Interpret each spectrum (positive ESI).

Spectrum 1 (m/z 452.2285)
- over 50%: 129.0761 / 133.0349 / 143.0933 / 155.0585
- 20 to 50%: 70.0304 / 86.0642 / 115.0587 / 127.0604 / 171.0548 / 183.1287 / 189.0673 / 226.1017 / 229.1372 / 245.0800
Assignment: No formula scored well. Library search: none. RT 150 s.

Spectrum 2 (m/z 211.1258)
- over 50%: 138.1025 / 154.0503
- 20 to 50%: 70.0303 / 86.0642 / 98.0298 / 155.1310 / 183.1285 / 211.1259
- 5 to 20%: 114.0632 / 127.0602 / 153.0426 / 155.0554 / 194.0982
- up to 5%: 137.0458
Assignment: No formula scored well. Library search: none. RT 159 s.

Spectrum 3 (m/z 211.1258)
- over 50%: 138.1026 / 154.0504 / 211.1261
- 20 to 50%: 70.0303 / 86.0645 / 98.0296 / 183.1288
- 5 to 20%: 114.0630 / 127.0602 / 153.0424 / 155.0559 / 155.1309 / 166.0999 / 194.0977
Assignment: No formula scored well. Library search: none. RT 161 s.

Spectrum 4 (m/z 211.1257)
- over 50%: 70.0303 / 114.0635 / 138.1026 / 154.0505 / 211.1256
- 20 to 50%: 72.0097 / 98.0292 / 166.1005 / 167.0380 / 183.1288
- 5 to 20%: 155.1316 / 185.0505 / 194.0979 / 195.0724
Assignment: Mass differences fit NH3 to 194.0979. No formula scored well. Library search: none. RT 162 s.

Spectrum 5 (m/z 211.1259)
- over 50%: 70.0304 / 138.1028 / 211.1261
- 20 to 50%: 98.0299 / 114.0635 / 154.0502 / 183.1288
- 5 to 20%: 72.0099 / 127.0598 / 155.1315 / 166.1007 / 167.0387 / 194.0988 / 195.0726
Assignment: Mass differences fit NH3 to 194.0988. No formula scored well. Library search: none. RT 164 s.

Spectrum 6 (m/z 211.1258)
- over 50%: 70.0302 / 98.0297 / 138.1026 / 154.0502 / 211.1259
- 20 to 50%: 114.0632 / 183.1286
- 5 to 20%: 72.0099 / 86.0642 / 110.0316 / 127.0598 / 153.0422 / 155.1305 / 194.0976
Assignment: Mass differences fit NH3 to 194.0976. No formula scored well. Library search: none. RT 165 s.

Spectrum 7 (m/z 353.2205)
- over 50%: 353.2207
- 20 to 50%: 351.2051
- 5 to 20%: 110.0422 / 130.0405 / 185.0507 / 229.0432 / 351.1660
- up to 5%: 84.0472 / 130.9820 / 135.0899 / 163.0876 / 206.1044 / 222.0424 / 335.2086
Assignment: Mass differences fit H2O to 335.2086. No formula scored well. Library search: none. RT 232 s.

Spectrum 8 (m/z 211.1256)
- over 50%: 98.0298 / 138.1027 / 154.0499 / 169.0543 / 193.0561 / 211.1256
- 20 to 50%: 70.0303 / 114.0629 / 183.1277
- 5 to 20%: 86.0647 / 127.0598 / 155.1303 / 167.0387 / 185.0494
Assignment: No formula scored well. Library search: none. RT 240 s.

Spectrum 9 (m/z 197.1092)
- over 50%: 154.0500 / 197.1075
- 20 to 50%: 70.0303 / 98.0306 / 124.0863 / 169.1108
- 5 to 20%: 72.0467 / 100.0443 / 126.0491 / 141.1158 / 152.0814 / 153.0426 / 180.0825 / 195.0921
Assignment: No formula scored well. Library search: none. RT 258 s.

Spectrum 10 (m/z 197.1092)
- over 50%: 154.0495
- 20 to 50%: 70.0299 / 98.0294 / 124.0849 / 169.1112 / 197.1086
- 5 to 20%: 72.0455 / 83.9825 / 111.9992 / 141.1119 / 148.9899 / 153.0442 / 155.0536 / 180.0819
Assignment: Mass differences fit NH3 to 180.0819. No formula scored well. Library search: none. RT 259 s.

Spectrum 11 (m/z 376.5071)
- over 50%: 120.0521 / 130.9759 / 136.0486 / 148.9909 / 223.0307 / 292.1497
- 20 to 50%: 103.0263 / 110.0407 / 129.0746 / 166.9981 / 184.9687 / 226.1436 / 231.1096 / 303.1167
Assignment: Likely inorganic or metal-containing ion. A better scan would help confirm this. RT 259 s.

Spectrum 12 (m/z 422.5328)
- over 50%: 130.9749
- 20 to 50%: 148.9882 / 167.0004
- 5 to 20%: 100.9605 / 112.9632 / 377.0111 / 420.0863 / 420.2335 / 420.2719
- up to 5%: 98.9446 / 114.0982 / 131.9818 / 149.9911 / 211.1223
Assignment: Likely inorganic or metal-containing ion. RT 261 s.

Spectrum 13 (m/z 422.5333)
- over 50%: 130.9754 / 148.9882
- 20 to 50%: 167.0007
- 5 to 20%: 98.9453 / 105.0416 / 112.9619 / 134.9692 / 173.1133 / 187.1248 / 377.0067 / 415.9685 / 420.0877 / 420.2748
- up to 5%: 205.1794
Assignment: Likely inorganic or metal-containing ion. RT 264 s.

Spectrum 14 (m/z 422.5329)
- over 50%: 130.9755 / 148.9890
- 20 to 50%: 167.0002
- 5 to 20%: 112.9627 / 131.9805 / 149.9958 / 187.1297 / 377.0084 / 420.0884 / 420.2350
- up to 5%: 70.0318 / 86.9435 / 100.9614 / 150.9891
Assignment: Likely inorganic or metal-containing ion. RT 266 s.

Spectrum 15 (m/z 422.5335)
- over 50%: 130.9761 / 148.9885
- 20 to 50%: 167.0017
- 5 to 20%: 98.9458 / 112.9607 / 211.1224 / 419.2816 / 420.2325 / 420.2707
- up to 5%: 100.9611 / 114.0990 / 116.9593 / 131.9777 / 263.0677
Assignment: Likely inorganic or metal-containing ion. RT 267 s.

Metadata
Species named by the depositors: Skin microbe isolates
Instrument: impact HD
Sample: material: culture extract of skin isolate; setting: human skin isolate; medium: TSB; extract: SPE HLB, 100% MeOH elution
Data set: Human Skin Microbiome Isolates
Tags: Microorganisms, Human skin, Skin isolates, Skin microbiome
